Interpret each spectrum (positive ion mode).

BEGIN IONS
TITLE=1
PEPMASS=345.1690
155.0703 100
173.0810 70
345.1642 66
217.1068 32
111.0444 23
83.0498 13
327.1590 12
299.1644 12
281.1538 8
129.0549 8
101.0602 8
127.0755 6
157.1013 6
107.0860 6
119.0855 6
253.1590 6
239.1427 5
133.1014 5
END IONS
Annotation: Mass differences fit H2O to 327.1590, CH2O2 to 299.1644. By mass alone: 157.1013 C12H13+, 155.0703 C8H11O3+, 133.1014 C10H13+, 129.0549 C6H9O3+, 127.0755 C7H11O2+, 119.0855 C9H11+, 111.0444 C6H7O2+, 107.0860 C8H11+, 101.0602 C5H9O2+, 83.0498 C5H7O+. RT 7.4 min.

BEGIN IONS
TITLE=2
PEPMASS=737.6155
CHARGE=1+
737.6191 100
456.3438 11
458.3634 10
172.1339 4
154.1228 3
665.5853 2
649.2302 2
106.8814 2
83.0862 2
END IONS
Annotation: By mass alone: 172.1339 C9H18NO2+, 154.1228 C9H16NO+, 83.0862 C6H11+. RT 12.4 min.

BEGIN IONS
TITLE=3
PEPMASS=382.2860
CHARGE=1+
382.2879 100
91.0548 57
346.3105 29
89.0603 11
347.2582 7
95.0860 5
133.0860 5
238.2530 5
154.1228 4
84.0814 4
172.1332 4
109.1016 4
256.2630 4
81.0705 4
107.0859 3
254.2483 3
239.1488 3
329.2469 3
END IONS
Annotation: Mass differences fit HCl to 346.3105. By mass alone: 154.1228 C9H16NO+, 133.0860 C6H13O3+, 109.1016 C8H13+, 107.0859 C8H11+, 95.0860 C7H11+, 91.0548 C7H7+, 89.0603 C4H9O2+, 84.0814 C5H10N+, 81.0705 C6H9+. RT 9.8 min.

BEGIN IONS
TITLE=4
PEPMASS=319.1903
319.1901 100 C19H27O4+ (precursor)
301.1437 58
301.1803 55 C19H25O3+ (loss of H2O)
273.1489 47 C17H21O3+ (loss of C2H6O)
171.1170 47 C13H15+
227.1432 39 C16H19O+ (loss of C3H8O3)
157.1013 38 C12H13+
273.1848 37
119.0858 36 C9H11+
133.1011 33 C10H13+
213.1273 33 C15H17O+
283.1693 32 C19H23O2+ (loss of 2 H2O)
255.1378 32 C17H19O2+ (loss of C2H8O2)
255.1747 31 C18H23O+ (loss of CH2O2 + H2O)
185.1324 31 C14H17+
145.1012 31 C11H13+
173.1324 30 C13H17+
159.1170 29 C12H15+
END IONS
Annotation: Composition C19H27O4+; not identified further. Estimated probability 1.00. RT 7.5 min.

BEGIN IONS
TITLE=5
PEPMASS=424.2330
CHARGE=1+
389.1971 100 C22H29O6+ (loss of H2O + NH3)
389.1581 94
407.1627 83
371.1857 78 C22H27O5+ (loss of 2 H2O + NH3)
361.1646 61
343.1541 60 C20H23O5+ (loss of C2H11NO2)
407.2097 46
343.1915 45 C21H27O4+ (loss of CH7NO3)
325.1803 38 C21H25O3+ (loss of CH9NO4)
361.2023 33 C21H29O5+ (loss of CH5NO2)
297.1486 32 C19H21O3+
297.1855 29 C20H25O2+
353.1745 28
107.0859 28 C8H11+
119.0860 27 C9H11+
325.1430 27
283.1337 26
109.0652 26 C7H9O+
END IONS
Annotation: Ion C22H34NO7+, likely [M+NH4]+ of C22H30O7; structure open. Estimated probability 0.87. RT 7.0 min.

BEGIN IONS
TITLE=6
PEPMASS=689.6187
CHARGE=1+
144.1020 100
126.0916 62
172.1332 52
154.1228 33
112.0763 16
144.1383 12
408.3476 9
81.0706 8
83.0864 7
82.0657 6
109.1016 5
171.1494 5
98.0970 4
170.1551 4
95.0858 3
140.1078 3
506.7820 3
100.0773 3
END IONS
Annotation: By mass alone: 154.1228 C9H16NO+, 144.1383 C8H18NO+, 144.1020 C7H14NO2+, 126.0916 C7H12NO+, 112.0763 C6H10NO+, 109.1016 C8H13+, 82.0657 C5H8N+, 81.0706 C6H9+. RT 12.9 min.

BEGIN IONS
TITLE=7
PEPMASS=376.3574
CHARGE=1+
376.3589 100 C25H46NO+ (precursor)
91.0548 44 C7H7+
284.2947 22
135.1168 7 C10H15+
119.0858 6 C9H11+
113.0600 4
95.0861 4 C7H11+
109.1014 3 C8H13+
121.1016 3 C9H13+
268.3004 3 C18H38N+
107.0861 3 C8H11+
81.0705 3 C6H9+
133.1014 2 C10H13+
93.0706 2 C7H9+
341.2133 2
266.2847 2 C18H36N+
136.1126 2 C9H14N+
83.0862 2 C6H11+
END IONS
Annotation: Ion C25H46NO+, likely [M]+ of C25H46NO; structure open. Likely class: Benzene and substituted derivatives. Estimated probability 0.83. RT 9.7 min.

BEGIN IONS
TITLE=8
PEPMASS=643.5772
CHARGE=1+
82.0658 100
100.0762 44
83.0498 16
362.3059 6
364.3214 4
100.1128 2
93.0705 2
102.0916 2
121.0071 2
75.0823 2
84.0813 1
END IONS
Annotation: Ranked ion formulas (unconfirmed): C41H75N2O3+ (score 0.84, explains 92%). If right, neutral C41H74N2O3, [M+H]+. Assuming C41H75N2O3+: peaks explained: 362.3059 C23H40NO2+, 100.0762 C5H10NO+, 83.0498 C5H7O+, 82.0658 C5H8N+. RT 12.4 min.

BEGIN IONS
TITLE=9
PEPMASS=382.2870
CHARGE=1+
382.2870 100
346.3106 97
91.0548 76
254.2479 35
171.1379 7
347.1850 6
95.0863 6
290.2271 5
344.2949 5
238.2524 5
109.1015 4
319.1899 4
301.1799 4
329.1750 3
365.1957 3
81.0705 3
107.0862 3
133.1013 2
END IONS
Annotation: Mass differences fit HCl to 346.3106. By mass alone: 95.0863 C7H11+, 91.0548 C7H7+. Ranked ion formulas (unconfirmed): C23H41ClNO+ (score 0.15, explains 64%). RT 8.8 min.

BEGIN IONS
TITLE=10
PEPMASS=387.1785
387.1781 100 C20H28NaO6+ (precursor)
369.1663 15
95.0861 9 C7H11+
93.0704 9 C7H9+
109.0653 9 C7H9O+
341.1742 9 C19H26NaO4+ (loss of CH2O2)
157.1013 8 C12H13+
107.0858 8 C8H11+
119.0859 8 C9H11+
369.2066 7
123.0810 7 C8H11O+
121.1015 7 C9H13+
143.0853 7 C11H11+
171.1176 7 C13H15+
195.1169 7 C15H15+
159.1173 7 C12H15+
225.1273 7 C16H17O+
145.1013 7 C11H13+
END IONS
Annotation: Best ion formula, uncertain: C20H28NaO6+. Another ion of the same compound would help confirm this. Estimated probability 0.70. RT 7.8 min.

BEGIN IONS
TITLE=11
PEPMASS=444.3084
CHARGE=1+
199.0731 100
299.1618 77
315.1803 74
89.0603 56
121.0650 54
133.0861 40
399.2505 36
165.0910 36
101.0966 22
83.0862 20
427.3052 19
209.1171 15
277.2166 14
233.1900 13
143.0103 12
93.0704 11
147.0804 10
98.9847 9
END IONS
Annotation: By mass alone: 133.0861 C6H13O3+, 121.0650 C8H9O+, 101.0966 C6H13O+, 93.0704 C7H9+, 89.0603 C4H9O2+, 83.0862 C6H11+. RT 10.3 min.

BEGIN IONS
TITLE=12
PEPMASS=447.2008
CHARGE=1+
447.2039 100 C24H31O8+ (precursor)
429.1862 33
107.0859 23 C8H11+
119.0857 22 C9H11+
93.0703 21 C7H9+
121.1016 18 C9H13+
161.0968 18 C11H13O+
95.0498 17 C6H7O+
171.1173 17 C13H15+
199.1120 17 C14H15O+
95.0862 16 C7H11+
383.1857 16 C23H27O5+ (loss of CH2O2 + H2O)
135.0807 16 C9H11O+
133.1015 16 C10H13+
173.0964 15 C12H13O+
159.1173 15 C12H15+
411.1790 15
147.0806 15 C10H11O+
END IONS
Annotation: Ion C24H31O8+, likely [M+H]+ of C24H30O8; structure open. Estimated probability 0.84. RT 7.0 min.

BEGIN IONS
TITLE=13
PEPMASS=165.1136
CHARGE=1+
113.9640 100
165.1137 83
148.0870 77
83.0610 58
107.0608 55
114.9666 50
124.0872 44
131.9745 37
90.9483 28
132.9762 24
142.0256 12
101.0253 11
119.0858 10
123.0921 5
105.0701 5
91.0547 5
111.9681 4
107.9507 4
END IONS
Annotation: Composition C8H13N4+; not identified further. RT 13.2 min.

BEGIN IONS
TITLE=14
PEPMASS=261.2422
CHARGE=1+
85.1018 100 C6H13+
103.0757 12 C5H11O2+
87.0810 10 C5H11O+
149.0234 10
243.1738 4
99.1174 4
95.0861 4
83.0861 3
121.1015 3
119.0858 3
147.1173 3
133.1011 3
81.0703 3
105.0703 3
145.1013 3
131.0854 2
107.0857 2
243.2107 2
END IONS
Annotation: Ion C15H33O3+, likely [M+H]+ of C15H32O3; structure open. Estimated probability 0.84. RT 10.5 min.
Ranked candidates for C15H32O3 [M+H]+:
- 0.12 CCCCCCCCCCOCCOCC(C)O (in silico)
- 0.88 other

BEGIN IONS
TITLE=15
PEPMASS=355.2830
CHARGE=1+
355.2824 100 C19H40NaO4+ (precursor)
133.1012 16 C10H13+
93.0704 12 C7H9+
151.1119 10 C10H15O+
107.0862 6 C8H11+
81.0705 6 C6H9+
109.1016 5 C8H13+
95.0860 5 C7H11+
123.1174 5 C9H15+
105.0703 4 C8H9+
135.1170 3 C10H15+
83.0862 2 C6H11+
145.1018 2
125.0968 2 C8H13O+
195.1178 2
97.1019 2 C7H13+
121.1015 2 C9H13+
147.1171 2 C11H15+
END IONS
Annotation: Best ion formula, uncertain: C19H40NaO4+. Another ion of the same compound would help confirm this. Estimated probability 0.65. RT 10.9 min.

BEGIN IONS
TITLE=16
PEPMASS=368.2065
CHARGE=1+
333.1696 100
351.1803 96 C19H27O6+ (loss of NH3)
305.1746 60
287.1642 56 C18H23O3+ (loss of CH7NO3)
315.1591 50
259.1691 31
245.1541 30 C16H21O2+
269.1543 25 C18H21O2+ (loss of CH9NO4)
333.2068 24
133.1012 24 C10H13+
315.1955 23
101.0601 20 C5H9O2+
99.0445 19 C5H7O2+
351.1428 19
291.1590 19
159.1171 18 C12H15+
107.0859 18 C8H11+
95.0859 18 C7H11+
END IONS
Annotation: Ion C19H30NO6+, likely [M+NH4]+ of C19H26O6; structure open. Estimated probability 0.96. RT 7.6 min.

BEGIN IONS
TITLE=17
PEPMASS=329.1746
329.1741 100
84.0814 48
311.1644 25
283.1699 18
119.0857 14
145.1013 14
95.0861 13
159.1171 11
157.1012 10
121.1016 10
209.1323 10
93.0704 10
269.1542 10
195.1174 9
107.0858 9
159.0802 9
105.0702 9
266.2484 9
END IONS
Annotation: Mass differences fit H2O to 311.1644, CH2O2 to 283.1699, C2H4O2 to 269.1542. By mass alone: 159.1171 C12H15+, 157.1012 C12H13+, 145.1013 C11H13+, 121.1016 C9H13+, 119.0857 C9H11+, 107.0858 C8H11+, 105.0702 C8H9+, 95.0861 C7H11+, 93.0704 C7H9+, 84.0814 C5H10N+. RT 8.2 min.

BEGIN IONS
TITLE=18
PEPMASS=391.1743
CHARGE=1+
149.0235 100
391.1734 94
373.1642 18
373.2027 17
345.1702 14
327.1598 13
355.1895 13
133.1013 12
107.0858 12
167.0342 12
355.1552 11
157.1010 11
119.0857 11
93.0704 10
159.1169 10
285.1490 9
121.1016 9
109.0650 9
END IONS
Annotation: Mass differences fit H2O to 373.1642, 2 H2O to 355.1552, CH2O2 to 345.1702, CH2O2 + H2O to 327.1598. Ranked ion formulas (unconfirmed): C21H27O7+ (score 0.78, explains 79%). If right, neutral C21H26O7, [M+H]+. Assuming C21H27O7+: fragment formulas: 355.1552 C21H23O5+, 345.1702 C20H25O5+, 327.1598 C20H23O4+, 285.1490 C18H21O3+, 167.0342 C8H7O4+, 159.1169 C12H15+, 157.1010 C12H13+, 149.0235 C8H5O3+, 133.1013 C10H13+, 121.1016 C9H13+, 119.0857 C9H11+, 109.0650 C7H9O+, 107.0858 C8H11+, 93.0704 C7H9+. RT 7.0 min.

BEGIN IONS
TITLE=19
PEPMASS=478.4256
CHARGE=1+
186.1490 100 C10H20NO2+
214.1801 99 C12H24NO2+
154.1227 67 C9H16NO+
182.1541 66 C11H20NO+
196.1697 36 C12H22NO+
478.4253 26 C30H56NO3+ (precursor)
95.0859 19 C7H11+
109.1017 14 C8H13+
446.3985 13
197.1734 12
119.0857 10 C9H11+
121.1017 8 C9H13+
168.1381 8 C10H18NO+
137.0957 7 C9H13O+
425.7896 7
214.1208 7
280.9485 6
285.3226 6
END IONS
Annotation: Ion C30H56NO3+, likely [M+H]+ of C30H55NO3; structure open. Estimated probability 0.75. RT 12.4 min.

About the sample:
Source given for the study: environmental samples
Acquired on: Q Exactive
Preparation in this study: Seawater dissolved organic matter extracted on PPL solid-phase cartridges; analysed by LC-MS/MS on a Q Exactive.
Extract: PPL solid phase extraction
Material: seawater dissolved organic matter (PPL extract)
Setting: coastal survey (MBHUI)
Data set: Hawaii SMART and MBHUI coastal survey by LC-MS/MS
